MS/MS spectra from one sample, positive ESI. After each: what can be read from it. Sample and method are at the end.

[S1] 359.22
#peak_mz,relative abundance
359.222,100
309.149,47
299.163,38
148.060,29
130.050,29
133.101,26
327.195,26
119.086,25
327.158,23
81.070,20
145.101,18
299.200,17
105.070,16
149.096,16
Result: Low-mass fragments fit 149.096 C10H13O+, 148.060 C5H10NO4+, 133.101 C10H13+, 130.050 C5H8NO3+, 119.086 C9H11+, 105.070 C8H9+, 81.070 C6H9+. Eluted at 10.2 min.

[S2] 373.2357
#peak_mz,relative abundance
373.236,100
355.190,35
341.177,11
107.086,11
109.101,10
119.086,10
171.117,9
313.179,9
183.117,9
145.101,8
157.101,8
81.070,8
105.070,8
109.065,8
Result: Low-mass fragments fit 171.117 C13H15+, 119.086 C9H11+, 109.101 C8H13+, 109.065 C7H9O+, 107.086 C8H11+, 105.070 C8H9+, 81.070 C6H9+. Eluted at 10.2 min.

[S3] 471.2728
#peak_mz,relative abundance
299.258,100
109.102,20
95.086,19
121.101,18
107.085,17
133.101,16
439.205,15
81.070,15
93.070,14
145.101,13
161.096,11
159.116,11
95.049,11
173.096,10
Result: Low-mass fragments fit 161.096 C11H13O+, 159.116 C12H15+, 133.101 C10H13+, 121.101 C9H13+, 109.102 C8H13+, 107.085 C8H11+, 95.086 C7H11+, 95.049 C6H7O+, 93.070 C7H9+, 81.070 C6H9+. Eluted at 10.3 min.

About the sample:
Source given for the study: environmental samples
Acquired on: Q Exactive
Method: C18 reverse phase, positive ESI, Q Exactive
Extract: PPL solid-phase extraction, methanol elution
Material: seawater dissolved organic matter
Latitude and longitude as deposited: 34.85 N, 121.43 W
Project: Marine Environmental Metabolomics CCE 2017
